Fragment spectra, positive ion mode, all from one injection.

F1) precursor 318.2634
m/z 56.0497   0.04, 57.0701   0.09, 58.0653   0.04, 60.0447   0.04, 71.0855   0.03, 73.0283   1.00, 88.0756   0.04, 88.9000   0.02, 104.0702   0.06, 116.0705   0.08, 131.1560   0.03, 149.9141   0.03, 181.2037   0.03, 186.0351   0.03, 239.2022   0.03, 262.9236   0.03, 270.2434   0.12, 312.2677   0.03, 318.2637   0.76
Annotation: Best ion formula, uncertain: C17H36NO4+. Estimated probability 0.88. tR 6.8 min.
Fragment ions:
  57.0701 C4H9+
  58.0653 C3H8N+
  73.0283 C3H5O2+
  88.0756 C4H10NO+
  104.0702 C4H10NO2+
  116.0705 C5H10NO2+
  270.2434 C16H32NO2+ (CH4O2 lost)
  318.2637 precursor

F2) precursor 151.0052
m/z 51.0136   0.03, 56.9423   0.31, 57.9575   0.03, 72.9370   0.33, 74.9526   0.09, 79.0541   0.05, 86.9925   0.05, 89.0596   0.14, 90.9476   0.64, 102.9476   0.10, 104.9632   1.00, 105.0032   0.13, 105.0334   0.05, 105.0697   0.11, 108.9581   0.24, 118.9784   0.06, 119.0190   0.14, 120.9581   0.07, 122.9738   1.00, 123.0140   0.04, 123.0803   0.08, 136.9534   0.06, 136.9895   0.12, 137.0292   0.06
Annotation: Reads as inorganic or metal-containing ion. Estimated probability 0.80. tR 5.4 min.

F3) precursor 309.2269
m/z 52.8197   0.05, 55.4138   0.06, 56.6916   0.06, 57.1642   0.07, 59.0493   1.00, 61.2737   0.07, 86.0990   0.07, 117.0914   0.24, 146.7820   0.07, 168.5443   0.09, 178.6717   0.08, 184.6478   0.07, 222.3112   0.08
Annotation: Tentatively PPG (5), CC(O)COC(C)COC(C)COC(C)COC(C)CO (C15H32O6, [M+H]+). Likely class: Organooxygen compounds. Estimated probability 0.52. tR 6.2 min.
Structure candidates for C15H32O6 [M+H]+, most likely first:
  PPG (5), CC(O)COC(C)COC(C)COC(C)COC(C)CO 0.52
  CC(O)COC(C)COCC(C)OCC(C)OCC(C)O 0.10
  CC(O)COCC(C)OC(C)COCC(C)OC(C)CO 0.04
  other 0.34
Fragment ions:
  59.0493 C3H7O+
  117.0914 C6H13O2+

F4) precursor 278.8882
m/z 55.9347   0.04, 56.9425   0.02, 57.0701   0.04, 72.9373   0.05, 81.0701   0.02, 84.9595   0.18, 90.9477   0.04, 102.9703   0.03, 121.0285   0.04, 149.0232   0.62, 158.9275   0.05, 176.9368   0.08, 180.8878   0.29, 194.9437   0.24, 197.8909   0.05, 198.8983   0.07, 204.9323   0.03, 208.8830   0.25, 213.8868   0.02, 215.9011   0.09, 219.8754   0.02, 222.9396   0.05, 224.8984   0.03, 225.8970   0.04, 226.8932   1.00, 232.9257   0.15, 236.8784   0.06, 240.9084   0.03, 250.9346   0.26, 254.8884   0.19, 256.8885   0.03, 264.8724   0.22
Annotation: Reads as inorganic or metal-containing ion. Estimated probability 0.65. tR 1.6 min.

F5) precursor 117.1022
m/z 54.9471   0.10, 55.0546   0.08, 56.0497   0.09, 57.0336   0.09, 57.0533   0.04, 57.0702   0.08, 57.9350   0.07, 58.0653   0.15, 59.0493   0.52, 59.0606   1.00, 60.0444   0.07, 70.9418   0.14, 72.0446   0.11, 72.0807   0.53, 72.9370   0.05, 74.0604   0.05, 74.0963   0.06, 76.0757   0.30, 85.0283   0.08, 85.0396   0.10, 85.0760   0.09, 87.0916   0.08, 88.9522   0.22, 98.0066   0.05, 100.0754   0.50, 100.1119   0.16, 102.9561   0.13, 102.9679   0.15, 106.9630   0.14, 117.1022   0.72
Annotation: Likely formula C5H12N2O ([M+H]+, ion C5H13N2O+). Estimated probability 0.80. tR 1.1 min.
Fragment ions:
  55.0546 C4H7+ (CH6N2O lost)
  56.0497 C3H6N+ (C2H7NO lost)
  57.0336 C3H5O+ (C2H8N2 lost)
  57.0702 C4H9+ (CH4N2O lost)
  58.0653 C3H8N+ (C2H5NO lost)
  59.0493 C3H7O+ (C2H6N2 lost)
  59.0606 C2H7N2+ (C3H6O lost)
  60.0444 C2H6NO+ (C3H7N lost)
  72.0446 C3H6NO+ (C2H7N lost)
  72.0807 C4H10N+ (CH3NO lost)
  74.0604 C3H8NO+ (C2H5N lost)
  74.0963 C4H12N+ (HNCO lost)
  76.0757 C3H10NO+ (C2H3N lost)
  85.0760 C4H9N2+ (CH4O lost)
  87.0916 C4H11N2+ (CH2O lost)
  100.0754 C5H10NO+ (NH3 lost)
  117.1022 precursor

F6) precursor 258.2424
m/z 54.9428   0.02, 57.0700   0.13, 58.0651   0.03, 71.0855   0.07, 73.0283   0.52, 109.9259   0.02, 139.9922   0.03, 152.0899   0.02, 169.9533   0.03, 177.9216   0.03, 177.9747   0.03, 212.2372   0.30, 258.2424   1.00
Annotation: Likely formula C15H31NO2 ([M+H]+, ion C15H32NO2+). Estimated probability 0.84. tR 6.8 min.
Fragment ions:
  57.0700 C4H9+
  58.0651 C3H8N+
  71.0855 C5H11+
  73.0283 C3H5O2+
  212.2372 C14H30N+ (CH2O2 lost)
  258.2424 precursor

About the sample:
Instrument: Q Exactive
Run type: blank
Data set: BAAT knockout mouse metabolome
Keywords: Mouse, bile acid, BAAT
